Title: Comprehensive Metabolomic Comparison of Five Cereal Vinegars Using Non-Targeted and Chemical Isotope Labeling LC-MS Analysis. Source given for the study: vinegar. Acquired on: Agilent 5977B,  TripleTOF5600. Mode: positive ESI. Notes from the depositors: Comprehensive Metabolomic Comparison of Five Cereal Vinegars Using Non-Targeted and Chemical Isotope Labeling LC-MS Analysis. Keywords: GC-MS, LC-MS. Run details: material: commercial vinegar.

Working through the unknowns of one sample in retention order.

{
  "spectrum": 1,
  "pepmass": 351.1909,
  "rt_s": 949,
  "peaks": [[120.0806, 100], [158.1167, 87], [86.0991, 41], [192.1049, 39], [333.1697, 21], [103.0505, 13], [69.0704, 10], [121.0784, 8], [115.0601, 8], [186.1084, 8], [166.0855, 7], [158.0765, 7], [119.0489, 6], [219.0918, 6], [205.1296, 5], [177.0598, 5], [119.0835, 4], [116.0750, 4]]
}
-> Fragments with one fitting formula: 120.0806 C8H10N+, 69.0704 C5H9+.

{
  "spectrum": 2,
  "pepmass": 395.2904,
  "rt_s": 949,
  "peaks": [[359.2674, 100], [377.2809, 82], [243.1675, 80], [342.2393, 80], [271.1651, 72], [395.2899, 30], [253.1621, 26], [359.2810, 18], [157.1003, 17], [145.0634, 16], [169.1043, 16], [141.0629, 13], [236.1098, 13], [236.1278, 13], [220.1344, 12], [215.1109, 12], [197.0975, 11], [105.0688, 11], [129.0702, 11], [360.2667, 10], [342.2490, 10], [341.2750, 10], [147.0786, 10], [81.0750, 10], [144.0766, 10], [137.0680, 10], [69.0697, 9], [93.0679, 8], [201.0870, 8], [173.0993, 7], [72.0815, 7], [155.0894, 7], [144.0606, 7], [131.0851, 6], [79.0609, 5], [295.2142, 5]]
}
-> Precursor loses H2O to 377.2809. Tentative composition C22H39N2O4+.

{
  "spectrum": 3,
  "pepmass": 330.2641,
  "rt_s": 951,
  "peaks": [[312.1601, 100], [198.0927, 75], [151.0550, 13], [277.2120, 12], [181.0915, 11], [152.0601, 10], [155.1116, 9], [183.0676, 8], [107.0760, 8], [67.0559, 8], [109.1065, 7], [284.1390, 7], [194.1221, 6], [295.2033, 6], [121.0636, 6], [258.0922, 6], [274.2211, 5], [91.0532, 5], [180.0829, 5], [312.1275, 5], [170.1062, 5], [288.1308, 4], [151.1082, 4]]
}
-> Tentative composition C18H36NO4+. Some main peaks are unassigned, so the spectrum may be mixed.

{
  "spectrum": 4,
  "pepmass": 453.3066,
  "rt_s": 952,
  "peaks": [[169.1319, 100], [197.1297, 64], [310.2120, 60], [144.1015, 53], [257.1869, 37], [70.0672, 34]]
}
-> Ion C23H41N4O5+, likely [M+H]+ of C23H40N4O5; structure open. Confidence 0.81.

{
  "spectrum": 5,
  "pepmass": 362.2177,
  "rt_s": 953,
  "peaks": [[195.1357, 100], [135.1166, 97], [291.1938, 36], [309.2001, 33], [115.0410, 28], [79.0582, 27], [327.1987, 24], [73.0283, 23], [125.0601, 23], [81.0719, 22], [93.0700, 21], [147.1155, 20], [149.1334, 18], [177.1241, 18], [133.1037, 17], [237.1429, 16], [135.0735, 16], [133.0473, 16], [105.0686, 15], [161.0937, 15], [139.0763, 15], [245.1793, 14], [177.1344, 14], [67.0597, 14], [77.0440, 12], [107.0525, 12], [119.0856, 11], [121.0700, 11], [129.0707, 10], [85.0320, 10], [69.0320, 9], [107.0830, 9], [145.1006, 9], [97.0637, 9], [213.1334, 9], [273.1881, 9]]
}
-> Tentative composition C17H32NO7+. The call may need more than this one scan.

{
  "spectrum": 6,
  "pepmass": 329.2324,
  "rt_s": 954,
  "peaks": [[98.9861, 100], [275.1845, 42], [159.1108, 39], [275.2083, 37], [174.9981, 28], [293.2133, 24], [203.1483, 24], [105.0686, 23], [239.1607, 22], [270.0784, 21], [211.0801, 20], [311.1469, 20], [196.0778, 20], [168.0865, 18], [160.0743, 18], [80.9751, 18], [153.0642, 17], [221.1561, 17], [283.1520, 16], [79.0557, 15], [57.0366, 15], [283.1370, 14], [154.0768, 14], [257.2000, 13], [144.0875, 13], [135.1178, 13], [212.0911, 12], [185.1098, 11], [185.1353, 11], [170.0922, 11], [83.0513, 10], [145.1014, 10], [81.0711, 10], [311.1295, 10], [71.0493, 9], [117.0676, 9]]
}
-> Precursor loses 2 H2O to 293.2133. Tentative composition C18H33O5+. The call may need more than this one scan. Some main peaks are unassigned, so the spectrum may be mixed.

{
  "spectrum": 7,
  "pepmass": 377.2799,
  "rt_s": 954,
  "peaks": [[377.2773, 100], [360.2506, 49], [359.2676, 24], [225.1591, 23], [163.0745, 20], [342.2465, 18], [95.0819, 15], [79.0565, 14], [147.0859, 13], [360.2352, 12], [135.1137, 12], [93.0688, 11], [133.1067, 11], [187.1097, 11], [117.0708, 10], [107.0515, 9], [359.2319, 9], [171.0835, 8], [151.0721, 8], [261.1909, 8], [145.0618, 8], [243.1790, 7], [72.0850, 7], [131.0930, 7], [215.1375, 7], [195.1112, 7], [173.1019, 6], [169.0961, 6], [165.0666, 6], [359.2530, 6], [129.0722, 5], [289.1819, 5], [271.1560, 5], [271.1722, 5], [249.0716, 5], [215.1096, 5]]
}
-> Fragments with one fitting formula: 117.0708 C9H9+.

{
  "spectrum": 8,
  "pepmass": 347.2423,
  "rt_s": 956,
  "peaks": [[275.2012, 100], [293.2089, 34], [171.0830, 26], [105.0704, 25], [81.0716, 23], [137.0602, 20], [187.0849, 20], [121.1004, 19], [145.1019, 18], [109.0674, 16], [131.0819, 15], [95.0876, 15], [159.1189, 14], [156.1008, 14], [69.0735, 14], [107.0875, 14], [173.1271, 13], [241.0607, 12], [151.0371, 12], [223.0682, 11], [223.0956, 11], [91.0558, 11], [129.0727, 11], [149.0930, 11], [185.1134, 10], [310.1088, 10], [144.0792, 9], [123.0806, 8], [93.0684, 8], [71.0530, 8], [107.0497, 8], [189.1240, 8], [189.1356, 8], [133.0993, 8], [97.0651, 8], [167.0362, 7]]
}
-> Tentative composition C18H35O6+.

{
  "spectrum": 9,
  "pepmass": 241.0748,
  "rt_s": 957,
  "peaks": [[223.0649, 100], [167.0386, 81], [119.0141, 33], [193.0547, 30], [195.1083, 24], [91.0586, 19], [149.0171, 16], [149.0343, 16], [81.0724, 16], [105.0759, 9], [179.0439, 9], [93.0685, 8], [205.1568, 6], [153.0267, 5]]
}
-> Precursor loses H2O to 223.0649. Candidate ion formulas, none certain: C9H13N4O2S+ 0.86. If right, neutral C9H12N4O2S, [M+H]+.

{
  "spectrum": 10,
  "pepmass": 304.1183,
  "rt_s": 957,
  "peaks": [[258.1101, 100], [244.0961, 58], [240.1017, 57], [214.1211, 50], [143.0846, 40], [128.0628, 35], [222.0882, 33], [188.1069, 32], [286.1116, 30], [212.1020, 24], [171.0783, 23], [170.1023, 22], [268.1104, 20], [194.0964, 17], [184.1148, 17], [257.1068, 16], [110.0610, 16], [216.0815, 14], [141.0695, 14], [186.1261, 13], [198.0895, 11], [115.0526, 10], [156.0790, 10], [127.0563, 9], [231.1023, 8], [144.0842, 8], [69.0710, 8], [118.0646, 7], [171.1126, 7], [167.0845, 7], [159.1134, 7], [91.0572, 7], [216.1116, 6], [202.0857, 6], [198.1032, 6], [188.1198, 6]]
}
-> Precursor loses CH2O2 + H2O to 240.1017. Ion C16H18NO5+, likely [M+H]+ of C16H17NO5; structure open.

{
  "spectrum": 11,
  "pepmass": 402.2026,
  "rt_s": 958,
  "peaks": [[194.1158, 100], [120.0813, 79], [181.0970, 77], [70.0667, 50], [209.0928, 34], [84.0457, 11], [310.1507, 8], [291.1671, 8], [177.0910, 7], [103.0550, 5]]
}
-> Ion C21H28N3O5+, likely [M+H]+ of C21H27N3O5; structure open. Likely class: Carboxylic acids and derivatives. Confidence 0.87.
Structure candidates for C21H27N3O5 [M+H]+, most likely first: CCOC(=O)C(Cc1ccccc1)NC(=O)C1CCCN1C(=O)C1CCC(=O)N1 (in silico): 0.11; other: 0.89

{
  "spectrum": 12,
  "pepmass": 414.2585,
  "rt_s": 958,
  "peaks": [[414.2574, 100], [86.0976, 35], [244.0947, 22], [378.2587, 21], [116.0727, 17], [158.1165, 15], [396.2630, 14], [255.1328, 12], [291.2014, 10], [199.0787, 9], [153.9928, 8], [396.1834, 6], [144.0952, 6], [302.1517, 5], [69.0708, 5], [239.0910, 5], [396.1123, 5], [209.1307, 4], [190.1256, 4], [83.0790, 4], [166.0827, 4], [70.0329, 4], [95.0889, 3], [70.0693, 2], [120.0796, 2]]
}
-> Fragments with one fitting formula: 86.0976 C5H12N+, 69.0708 C5H9+.

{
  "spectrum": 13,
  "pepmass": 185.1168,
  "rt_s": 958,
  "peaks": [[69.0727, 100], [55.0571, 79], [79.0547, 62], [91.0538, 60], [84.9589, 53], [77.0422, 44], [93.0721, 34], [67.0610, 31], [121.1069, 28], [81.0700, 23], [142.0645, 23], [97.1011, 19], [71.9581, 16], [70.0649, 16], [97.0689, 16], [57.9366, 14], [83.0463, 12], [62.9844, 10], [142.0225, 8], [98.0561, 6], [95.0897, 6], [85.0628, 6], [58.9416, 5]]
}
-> Fragments with one fitting formula: 97.1011 C7H13+, 81.0700 C6H9+, 79.0547 C6H7+.

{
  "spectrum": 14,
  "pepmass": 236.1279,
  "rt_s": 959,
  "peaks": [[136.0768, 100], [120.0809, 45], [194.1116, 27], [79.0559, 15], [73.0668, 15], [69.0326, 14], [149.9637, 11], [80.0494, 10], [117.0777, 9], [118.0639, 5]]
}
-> Ion C13H18NO3+, likely [M+H]+ of C13H17NO3; structure open. Confidence 0.82.

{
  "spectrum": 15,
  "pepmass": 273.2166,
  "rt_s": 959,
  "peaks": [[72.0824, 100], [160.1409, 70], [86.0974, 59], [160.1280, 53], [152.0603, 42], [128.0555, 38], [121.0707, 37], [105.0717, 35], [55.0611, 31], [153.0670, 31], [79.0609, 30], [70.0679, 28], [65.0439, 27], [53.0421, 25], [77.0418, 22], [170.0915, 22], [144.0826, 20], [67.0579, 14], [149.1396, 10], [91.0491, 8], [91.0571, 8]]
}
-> Fragments with one fitting formula: 86.0974 C5H12N+.
